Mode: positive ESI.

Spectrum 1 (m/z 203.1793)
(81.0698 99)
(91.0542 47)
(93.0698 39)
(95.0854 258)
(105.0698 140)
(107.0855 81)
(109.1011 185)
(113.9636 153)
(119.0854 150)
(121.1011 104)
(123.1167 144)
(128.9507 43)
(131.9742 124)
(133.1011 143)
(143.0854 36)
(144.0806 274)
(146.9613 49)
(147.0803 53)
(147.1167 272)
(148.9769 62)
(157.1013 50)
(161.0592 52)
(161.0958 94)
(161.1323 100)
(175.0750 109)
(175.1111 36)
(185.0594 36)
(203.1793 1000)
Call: Ion formula C15H23+; adduct and structure open. tR 0.1 min.
Peaks: 203.1793 = C15H23+ precursor; 161.1323 = C12H17+; 147.1167 = C11H15+; 133.1011 = C10H13+; 119.0854 = C9H11+; 109.1011 = C8H13+; 107.0855 = C8H11+; 105.0698 = C8H9+; 95.0854 = C7H11+; 93.0698 = C7H9+; 91.0542 = C7H7+; 81.0698 = C6H9+

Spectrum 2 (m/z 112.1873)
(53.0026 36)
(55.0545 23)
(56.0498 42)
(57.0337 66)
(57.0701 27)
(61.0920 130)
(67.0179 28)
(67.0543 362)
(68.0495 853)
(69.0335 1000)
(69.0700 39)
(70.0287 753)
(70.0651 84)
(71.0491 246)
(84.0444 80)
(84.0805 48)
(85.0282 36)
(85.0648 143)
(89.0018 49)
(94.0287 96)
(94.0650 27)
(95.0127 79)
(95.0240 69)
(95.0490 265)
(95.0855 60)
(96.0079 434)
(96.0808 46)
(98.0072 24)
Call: Formula: undetermined. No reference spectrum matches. tR 0.4 min.

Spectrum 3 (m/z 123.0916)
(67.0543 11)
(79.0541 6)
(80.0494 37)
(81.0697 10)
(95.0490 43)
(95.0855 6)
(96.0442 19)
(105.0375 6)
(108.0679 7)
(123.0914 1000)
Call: C7H11N2+; most likely C7H10N2 as [M+H]+. No structure assigned. tR 0.5 min.

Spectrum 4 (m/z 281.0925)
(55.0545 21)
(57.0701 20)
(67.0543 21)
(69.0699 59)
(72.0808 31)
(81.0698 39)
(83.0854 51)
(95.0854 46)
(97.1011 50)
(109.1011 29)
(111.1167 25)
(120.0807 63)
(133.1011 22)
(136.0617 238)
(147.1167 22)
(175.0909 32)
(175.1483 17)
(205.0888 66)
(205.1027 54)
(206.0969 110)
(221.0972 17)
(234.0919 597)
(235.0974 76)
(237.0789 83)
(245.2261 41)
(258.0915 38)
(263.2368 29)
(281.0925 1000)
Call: Low-mass fragments fit 136.0617 C5H6N5+, 97.1011 C7H13+, 95.0854 C7H11+, 83.0854 C6H11+, 81.0698 C6H9+, 72.0808 C4H10N+, 69.0699 C5H9+. Often a marker: 136.0617 (protonated adenine); isomers are possible. Formula: undetermined. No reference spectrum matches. tR 0.5 min.

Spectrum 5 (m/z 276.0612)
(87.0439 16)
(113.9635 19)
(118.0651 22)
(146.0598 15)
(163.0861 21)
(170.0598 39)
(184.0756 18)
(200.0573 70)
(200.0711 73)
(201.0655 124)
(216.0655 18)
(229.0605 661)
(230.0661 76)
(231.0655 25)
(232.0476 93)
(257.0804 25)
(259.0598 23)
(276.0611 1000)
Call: C12H10N3O5+; most likely C12H9N3O5 as [M+H]+. No structure assigned. tR 0.7 min.

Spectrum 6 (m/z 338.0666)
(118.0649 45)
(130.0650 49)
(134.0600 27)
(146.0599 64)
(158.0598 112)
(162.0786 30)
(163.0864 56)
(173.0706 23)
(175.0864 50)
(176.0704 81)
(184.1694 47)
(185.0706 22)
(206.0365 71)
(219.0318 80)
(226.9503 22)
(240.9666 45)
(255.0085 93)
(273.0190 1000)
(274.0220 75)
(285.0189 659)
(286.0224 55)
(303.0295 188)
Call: C12H18Cl2N3O4+; most likely C12H14Cl2N2O4 as [M+NH4]+. No structure assigned. tR 0.7 min.
Possible structures for C12H14Cl2N2O4 [M+NH4]+ (probability): NC(=O)c1ccc(C(O)C(CO)NC(=O)C(Cl)Cl)cc1: 0.18; O=CNc1ccc(C(O)C(CO)NC(=O)C(Cl)Cl)cc1 (in silico): 0.12; not listed: 0.70
Peaks: 303.0295 = C12H13Cl2N2O3+; 285.0189 = C12H11Cl2N2O2+; 273.0190 = C11H11Cl2N2O2+; 255.0085 = C11H9Cl2N2O+; 219.0318 = C11H8ClN2O+; 206.0365 = C11H9ClNO+; 176.0704 = C10H10NO2+; 175.0864 = C10H11N2O+; 163.0864 = C9H11N2O+; 158.0598 = C10H8NO+; 146.0599 = C9H8NO+; 130.0650 = C9H8N+; 118.0649 = C8H8N+

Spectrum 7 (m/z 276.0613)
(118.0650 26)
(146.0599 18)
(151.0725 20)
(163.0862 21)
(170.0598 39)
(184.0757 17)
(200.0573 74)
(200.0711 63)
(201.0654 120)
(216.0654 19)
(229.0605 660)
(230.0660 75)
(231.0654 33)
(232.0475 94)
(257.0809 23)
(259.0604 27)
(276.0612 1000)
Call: C12H10N3O5+; most likely C12H9N3O5 as [M+H]+. No structure assigned. tR 1.0 min.

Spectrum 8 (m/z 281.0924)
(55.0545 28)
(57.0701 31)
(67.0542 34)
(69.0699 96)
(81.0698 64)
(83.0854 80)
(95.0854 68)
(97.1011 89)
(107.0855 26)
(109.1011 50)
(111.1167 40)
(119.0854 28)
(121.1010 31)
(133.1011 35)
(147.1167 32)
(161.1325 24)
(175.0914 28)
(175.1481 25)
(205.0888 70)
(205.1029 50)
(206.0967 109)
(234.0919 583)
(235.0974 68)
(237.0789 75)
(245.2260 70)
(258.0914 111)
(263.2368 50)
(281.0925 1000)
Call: Low-mass fragments fit 147.1167 C11H15+, 133.1011 C10H13+, 111.1167 C8H15+, 109.1011 C8H13+, 97.1011 C7H13+, 95.0854 C7H11+, 83.0854 C6H11+, 81.0698 C6H9+, 69.0699 C5H9+, 67.0542 C5H7+, 57.0701 C4H9+. Formula: undetermined. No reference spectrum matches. tR 1.1 min.

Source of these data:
Sample origin: Alternaria
MS platform: Q Exactive
Time: 3 weeks
Extract: ethyl acetate
Material: fungal culture extract
Method: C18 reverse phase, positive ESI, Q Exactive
Data set: Chemical and Genetic Fungal Diversity
